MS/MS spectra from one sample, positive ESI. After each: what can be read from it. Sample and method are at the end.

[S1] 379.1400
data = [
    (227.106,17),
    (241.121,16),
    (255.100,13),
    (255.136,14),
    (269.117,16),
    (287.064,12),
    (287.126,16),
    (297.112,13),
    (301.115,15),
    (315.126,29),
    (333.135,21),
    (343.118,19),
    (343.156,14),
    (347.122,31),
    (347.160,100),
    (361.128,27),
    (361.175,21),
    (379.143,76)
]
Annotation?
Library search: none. No confident formula. Mass differences fit CH2O2 to 333.135. Eluted at 266 s.

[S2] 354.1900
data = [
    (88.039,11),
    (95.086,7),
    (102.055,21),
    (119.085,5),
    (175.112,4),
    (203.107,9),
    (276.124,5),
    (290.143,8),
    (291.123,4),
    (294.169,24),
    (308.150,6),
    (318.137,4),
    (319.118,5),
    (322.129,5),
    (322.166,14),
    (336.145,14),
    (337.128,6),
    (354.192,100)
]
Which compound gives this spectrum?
Tentative composition C18H28NO6+. A better scan would help confirm this. Eluted at 267 s.

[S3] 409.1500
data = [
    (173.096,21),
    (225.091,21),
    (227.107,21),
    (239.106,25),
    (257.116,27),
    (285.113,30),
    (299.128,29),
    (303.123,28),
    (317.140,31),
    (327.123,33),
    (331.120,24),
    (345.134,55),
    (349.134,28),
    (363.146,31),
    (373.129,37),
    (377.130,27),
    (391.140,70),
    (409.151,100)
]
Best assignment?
Fragment formulas: 391.140 C20H23O8+, 373.129 C20H21O7+, 345.134 C19H21O6+, 327.123 C19H19O5+. [M+H]+ of C20H24O9; a weak lead is Eurycomanone, C=C1C(O)C2(O)OCC34C(CC5C(C)=CC(=O)C(O)C5(C)C23)OC(=O)C(O)C14O or something close to it. Eluted at 264 s.
Ranked candidates for C20H24O9 [M+H]+: Eurycomanone, C=C1C(O)C2(O)OCC34C(CC5C(C)=CC(=O)C(O)C5(C)C23)OC(=O)C(O)C14O: 0.19 | CC1C(=O)OC2C(O)C34C5CC(C(C)(C)C)C36CC(=O)OC6OC4(C(=O)O5)C12O: 0.09 | CC1=CC(=O)C(O)C2(C)C1CC1OC(=O)C(O)C3(O)C(C)C4(O)C(=O)OCC13C42: 0.07 | none of these: 0.65

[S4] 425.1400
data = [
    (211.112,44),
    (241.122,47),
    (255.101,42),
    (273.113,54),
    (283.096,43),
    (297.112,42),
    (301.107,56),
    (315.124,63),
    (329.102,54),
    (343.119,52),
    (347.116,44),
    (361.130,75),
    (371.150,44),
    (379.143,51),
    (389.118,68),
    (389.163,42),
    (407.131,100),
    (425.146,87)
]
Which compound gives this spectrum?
Reads as calcium adduct ion (CaC15H31NO8S+). A better scan would help confirm this. Eluted at 259 s.

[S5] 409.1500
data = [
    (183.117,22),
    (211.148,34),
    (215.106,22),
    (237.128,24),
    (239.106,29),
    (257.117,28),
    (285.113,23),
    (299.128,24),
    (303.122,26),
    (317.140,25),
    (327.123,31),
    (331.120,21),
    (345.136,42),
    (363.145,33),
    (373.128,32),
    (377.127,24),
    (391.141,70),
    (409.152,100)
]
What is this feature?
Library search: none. No confident formula. Mass differences fit 2 H2O to 373.128, CH2O2 to 363.145. Eluted at 269 s.

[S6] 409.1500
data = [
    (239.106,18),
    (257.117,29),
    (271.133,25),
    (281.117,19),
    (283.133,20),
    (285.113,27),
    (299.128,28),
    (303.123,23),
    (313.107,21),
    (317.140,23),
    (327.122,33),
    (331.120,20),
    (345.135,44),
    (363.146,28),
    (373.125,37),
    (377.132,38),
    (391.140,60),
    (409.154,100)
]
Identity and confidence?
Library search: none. No confident formula. Mass differences fit H2O to 391.140, CH2O2 to 363.146, CH2O2 + H2O to 345.135. Eluted at 258 s.

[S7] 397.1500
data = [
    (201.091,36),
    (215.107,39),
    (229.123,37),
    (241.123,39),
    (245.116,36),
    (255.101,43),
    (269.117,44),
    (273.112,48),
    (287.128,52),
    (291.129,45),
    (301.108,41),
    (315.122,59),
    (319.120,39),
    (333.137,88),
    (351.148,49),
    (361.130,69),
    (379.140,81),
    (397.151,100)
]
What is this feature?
Peaks explained: 379.140 C19H23O8+, 361.130 C19H21O7+, 315.122 C18H19O5+, 287.128 C17H19O4+, 273.112 C16H17O4+, 269.117 C17H17O3+. C19H25O9+; most likely C19H24O9 as [M+H]+. No structure assigned. Eluted at 264 s.

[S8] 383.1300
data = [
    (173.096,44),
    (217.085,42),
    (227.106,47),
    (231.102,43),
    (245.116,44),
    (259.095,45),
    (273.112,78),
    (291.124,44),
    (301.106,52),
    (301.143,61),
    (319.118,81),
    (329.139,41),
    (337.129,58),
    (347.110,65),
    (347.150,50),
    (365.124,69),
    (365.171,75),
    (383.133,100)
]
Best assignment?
Reads as calcium adduct ion (CaC18H28O4Cl+). Eluted at 255 s.

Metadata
Source given for the study: environmental samples
Acquired on: Q Exactive
Study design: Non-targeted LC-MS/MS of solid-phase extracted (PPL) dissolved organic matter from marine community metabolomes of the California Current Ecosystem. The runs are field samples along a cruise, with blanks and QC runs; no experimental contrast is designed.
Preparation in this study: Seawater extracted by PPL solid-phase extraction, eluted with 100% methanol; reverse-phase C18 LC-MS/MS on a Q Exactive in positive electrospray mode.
This injection: method: C18 reverse phase, positive ESI, Q Exactive; material: seawater dissolved organic matter; latitude and longitude as deposited: 34.85 N, 121.57 W; extract: PPL solid-phase extraction, methanol elution
Project: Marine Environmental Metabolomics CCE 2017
